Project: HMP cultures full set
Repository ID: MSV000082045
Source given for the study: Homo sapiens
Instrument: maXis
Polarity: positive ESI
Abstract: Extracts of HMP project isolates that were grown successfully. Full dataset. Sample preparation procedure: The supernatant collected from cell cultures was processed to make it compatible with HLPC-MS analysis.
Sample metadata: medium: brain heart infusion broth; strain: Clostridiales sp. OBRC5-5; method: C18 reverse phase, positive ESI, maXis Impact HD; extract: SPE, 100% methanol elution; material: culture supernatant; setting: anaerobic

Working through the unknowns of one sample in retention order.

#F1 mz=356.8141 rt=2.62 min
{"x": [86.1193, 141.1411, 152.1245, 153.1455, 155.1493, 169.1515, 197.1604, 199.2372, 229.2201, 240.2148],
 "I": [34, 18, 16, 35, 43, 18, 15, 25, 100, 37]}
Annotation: Formula: undetermined. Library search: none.

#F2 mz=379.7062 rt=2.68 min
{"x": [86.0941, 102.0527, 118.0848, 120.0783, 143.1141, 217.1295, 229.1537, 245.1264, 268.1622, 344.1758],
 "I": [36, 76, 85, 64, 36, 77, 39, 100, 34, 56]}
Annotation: By mass alone: 118.0848 C5H12NO2+. Formula: undetermined. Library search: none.

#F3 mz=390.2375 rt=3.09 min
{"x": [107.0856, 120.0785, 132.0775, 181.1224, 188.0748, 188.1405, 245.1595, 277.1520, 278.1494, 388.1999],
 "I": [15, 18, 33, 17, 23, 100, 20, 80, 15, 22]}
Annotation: Best ion formula, uncertain: C21H32N3O4+. A better scan would help confirm this.
Peak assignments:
107.0856 C8H11+
181.1224 C11H17O2+
277.1520 C15H21N2O3+
278.1494 C14H20N3O3+

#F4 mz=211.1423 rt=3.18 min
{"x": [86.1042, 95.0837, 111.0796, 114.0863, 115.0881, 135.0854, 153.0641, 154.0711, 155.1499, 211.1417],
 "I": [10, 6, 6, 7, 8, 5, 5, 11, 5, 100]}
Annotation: Ion formula C11H19N2O2+; adduct and structure open. A better scan would help confirm this.

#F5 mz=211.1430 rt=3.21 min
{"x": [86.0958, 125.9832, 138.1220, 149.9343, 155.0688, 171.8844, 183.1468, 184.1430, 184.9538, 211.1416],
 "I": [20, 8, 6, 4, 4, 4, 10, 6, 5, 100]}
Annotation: Likely formula C11H18N2O2 ([M+H]+, ion C11H19N2O2+).

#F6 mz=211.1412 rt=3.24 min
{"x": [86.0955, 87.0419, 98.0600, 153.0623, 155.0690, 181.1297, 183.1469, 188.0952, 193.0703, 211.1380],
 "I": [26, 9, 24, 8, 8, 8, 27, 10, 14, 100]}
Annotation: Neutral losses: CO to 183.1469, CH2O to 181.1297. By mass alone: 86.0955 C5H12N+. Often a marker: 86.0955 (leucine or isoleucine immonium); isomers are possible. Formula: undetermined. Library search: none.

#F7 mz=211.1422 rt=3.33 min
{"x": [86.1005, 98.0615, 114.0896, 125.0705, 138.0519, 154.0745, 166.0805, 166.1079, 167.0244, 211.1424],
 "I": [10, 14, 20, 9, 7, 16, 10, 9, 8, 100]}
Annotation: Best ion formula, uncertain: C11H19N2O2+. A better scan would help confirm this.

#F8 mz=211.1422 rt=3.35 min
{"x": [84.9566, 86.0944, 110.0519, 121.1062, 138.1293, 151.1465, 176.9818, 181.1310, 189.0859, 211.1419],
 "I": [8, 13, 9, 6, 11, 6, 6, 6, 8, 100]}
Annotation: Ion formula C11H19N2O2+; adduct and structure open. A better scan would help confirm this.

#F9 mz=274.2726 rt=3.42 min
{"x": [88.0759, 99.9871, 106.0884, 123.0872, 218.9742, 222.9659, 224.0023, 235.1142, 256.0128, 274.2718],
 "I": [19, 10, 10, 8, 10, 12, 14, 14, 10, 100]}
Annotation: Ion formula C16H36NO2+; adduct and structure open. A better scan would help confirm this.

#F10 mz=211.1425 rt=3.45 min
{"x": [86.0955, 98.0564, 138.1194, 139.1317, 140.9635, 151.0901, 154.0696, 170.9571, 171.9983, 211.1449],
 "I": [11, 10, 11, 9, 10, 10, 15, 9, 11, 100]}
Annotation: Ion formula C11H19N2O2+; adduct and structure open. A better scan would help confirm this.

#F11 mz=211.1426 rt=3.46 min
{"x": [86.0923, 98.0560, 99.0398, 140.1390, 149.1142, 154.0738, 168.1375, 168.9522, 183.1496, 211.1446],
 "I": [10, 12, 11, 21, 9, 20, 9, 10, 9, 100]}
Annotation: Ion formula C11H19N2O2+; adduct and structure open. A better scan would help confirm this.

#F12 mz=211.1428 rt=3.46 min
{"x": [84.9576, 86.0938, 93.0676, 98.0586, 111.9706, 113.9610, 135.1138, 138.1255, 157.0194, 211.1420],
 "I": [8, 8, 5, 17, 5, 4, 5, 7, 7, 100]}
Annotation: Ion formula C11H19N2O2+; adduct and structure open. A better scan would help confirm this.

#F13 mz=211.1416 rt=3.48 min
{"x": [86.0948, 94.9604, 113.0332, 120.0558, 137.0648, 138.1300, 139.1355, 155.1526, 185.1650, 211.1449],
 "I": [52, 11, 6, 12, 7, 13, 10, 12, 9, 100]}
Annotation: By mass alone: 155.1526 C9H19N2+, 113.0332 C4H5N2O2+. Formula: undetermined. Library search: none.

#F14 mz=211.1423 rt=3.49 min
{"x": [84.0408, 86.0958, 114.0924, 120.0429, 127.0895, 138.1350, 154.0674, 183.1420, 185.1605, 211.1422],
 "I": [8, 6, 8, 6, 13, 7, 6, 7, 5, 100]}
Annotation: Ion formula C11H19N2O2+; adduct and structure open. A better scan would help confirm this.

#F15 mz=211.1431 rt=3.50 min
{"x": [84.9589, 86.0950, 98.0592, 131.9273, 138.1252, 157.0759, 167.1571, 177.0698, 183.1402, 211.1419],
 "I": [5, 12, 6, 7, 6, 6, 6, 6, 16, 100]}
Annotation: Ion formula C11H19N2O2+; adduct and structure open. A better scan would help confirm this.

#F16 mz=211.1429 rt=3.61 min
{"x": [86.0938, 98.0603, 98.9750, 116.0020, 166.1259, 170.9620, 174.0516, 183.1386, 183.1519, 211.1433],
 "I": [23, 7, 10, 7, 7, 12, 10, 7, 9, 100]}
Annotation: Ion formula C11H19N2O2+; adduct and structure open. A better scan would help confirm this.

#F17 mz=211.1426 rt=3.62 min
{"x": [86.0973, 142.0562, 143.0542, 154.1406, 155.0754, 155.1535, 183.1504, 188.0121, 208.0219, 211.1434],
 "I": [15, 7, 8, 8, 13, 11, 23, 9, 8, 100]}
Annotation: Ion formula C11H19N2O2+; adduct and structure open. A better scan would help confirm this.

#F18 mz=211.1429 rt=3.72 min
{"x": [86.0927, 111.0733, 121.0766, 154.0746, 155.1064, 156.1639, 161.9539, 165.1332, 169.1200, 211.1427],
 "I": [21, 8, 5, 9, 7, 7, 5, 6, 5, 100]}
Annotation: Ion formula C11H19N2O2+; adduct and structure open. A better scan would help confirm this.

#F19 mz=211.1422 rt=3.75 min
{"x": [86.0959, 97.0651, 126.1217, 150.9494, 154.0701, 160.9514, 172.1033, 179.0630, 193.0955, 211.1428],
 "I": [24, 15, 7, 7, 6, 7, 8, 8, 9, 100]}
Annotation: Best ion formula, uncertain: C11H19N2O2+. A better scan would help confirm this.

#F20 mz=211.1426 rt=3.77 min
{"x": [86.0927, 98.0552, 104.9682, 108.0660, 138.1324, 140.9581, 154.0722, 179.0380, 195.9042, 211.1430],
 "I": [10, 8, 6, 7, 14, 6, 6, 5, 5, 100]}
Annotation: Ion formula C11H19N2O2+; adduct and structure open. A better scan would help confirm this.

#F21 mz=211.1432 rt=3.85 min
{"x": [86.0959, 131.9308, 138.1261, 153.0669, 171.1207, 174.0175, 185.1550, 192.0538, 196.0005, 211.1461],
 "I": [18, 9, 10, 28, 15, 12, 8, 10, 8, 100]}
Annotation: By mass alone: 86.0959 C5H12N+. Often a marker: 86.0959 (leucine or isoleucine immonium); isomers are possible. Formula: undetermined. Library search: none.

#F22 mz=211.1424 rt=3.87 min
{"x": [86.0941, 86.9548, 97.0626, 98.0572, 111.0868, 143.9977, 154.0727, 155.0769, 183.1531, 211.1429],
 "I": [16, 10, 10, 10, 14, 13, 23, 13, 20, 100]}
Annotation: Ion formula C11H19N2O2+; adduct and structure open. A better scan would help confirm this.

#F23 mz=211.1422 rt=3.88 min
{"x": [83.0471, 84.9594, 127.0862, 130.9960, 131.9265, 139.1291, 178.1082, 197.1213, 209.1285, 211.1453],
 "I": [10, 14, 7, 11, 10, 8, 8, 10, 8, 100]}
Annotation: Ion formula C11H19N2O2+; adduct and structure open. A better scan would help confirm this.

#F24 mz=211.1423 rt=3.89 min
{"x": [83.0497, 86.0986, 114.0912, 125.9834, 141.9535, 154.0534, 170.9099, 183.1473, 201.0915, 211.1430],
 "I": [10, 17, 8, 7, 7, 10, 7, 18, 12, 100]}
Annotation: Ion formula C11H19N2O2+; adduct and structure open. A better scan would help confirm this.

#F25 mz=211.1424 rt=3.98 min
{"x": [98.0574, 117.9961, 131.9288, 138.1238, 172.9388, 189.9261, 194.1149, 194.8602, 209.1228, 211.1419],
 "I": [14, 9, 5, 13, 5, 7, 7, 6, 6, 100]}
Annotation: Ion formula C11H19N2O2+; adduct and structure open. A better scan would help confirm this.

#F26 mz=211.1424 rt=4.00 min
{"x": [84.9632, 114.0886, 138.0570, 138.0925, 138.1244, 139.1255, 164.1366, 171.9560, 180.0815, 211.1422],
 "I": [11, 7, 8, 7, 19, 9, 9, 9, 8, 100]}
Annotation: Ion formula C11H19N2O2+; adduct and structure open. A better scan would help confirm this.

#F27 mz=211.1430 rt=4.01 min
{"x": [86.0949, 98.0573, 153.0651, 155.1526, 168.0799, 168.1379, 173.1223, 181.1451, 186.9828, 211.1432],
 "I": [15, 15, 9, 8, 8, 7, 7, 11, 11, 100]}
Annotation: Ion formula C11H19N2O2+; adduct and structure open. A better scan would help confirm this.

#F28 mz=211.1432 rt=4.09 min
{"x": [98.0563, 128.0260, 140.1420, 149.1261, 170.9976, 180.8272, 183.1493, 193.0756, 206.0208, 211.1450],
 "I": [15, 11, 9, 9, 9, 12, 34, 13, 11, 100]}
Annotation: Ion formula C11H19N2O2+; adduct and structure open. A better scan would help confirm this.

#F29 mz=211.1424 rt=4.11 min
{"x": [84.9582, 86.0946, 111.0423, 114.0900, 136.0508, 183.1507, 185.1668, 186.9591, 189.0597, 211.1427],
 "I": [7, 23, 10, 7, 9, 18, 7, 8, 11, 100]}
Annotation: Ion formula C11H19N2O2+; adduct and structure open. A better scan would help confirm this.

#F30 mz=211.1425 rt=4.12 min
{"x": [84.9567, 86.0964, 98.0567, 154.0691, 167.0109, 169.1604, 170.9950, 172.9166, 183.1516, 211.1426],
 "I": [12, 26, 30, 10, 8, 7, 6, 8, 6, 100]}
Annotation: Ion formula C11H19N2O2+; adduct and structure open. A better scan would help confirm this.
